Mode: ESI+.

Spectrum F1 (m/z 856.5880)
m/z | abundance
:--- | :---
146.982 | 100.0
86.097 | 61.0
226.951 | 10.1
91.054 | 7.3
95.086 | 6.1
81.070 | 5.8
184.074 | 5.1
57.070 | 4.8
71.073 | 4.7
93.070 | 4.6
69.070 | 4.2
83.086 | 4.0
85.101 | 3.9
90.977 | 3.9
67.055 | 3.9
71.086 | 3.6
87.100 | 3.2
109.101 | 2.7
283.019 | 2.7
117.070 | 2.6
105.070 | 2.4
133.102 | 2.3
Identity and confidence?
Fragments with one fitting formula: 95.086 C7H11+, 91.054 C7H7+, 86.097 C5H12N+, 81.070 C6H9+. RT = 8.3 min

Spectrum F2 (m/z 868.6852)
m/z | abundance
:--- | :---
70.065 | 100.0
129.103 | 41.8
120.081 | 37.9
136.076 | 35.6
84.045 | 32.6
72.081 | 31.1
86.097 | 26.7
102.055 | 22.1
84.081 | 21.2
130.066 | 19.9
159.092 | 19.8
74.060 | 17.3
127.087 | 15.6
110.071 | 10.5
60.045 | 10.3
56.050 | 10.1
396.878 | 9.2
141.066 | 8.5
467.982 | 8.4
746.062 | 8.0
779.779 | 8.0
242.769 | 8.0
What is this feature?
Fragments with one fitting formula: 159.092 C10H11N2+, 141.066 C6H9N2O2+, 136.076 C8H10NO+, 130.066 C9H8N+, 129.103 C6H13N2O+, 127.087 C6H11N2O+, 120.081 C8H10N+, 110.071 C5H8N3+, 102.055 C4H8NO2+, 86.097 C5H12N+, 84.081 C5H10N+, 84.045 C4H6NO+, 74.060 C3H8NO+, 72.081 C4H10N+, 70.065 C4H8N+, 60.045 C2H6NO+, 56.050 C3H6N+. RT = 8.5 min

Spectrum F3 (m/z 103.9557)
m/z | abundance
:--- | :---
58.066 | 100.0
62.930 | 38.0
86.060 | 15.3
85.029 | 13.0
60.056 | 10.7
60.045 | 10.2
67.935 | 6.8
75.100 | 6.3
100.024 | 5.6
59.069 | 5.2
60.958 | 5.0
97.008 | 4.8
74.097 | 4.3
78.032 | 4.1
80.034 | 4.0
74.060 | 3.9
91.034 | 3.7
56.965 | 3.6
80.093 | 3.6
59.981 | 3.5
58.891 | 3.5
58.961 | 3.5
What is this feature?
Not annotated. RT = 8.7 min

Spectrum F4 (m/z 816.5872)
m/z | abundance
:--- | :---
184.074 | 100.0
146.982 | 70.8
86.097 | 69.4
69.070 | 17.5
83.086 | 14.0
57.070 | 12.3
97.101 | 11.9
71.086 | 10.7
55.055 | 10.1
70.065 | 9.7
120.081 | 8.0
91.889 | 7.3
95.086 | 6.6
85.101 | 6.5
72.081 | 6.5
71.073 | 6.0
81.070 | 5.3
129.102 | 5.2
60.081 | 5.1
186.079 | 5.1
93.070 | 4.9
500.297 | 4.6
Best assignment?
Best ion formula, uncertain: C48H83NO7P+. Another ion of the same compound would help confirm this. Estimated probability 0.67. RT = 8.4 min.
Annotated peaks: 55.055 C4H7+; 57.070 C4H9+; 60.081 C3H10N+; 69.070 C5H9+; 70.065 C4H8N+; 71.086 C5H11+; 72.081 C4H10N+; 81.070 C6H9+; 83.086 C6H11+; 85.101 C6H13+; 86.097 C5H12N+; 93.070 C7H9+; 95.086 C7H11+; 97.101 C7H13+; 120.081 C8H10N+; 184.074 C5H15NO4P+

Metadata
Species: Homo sapiens
MS platform: Q Exactive
Study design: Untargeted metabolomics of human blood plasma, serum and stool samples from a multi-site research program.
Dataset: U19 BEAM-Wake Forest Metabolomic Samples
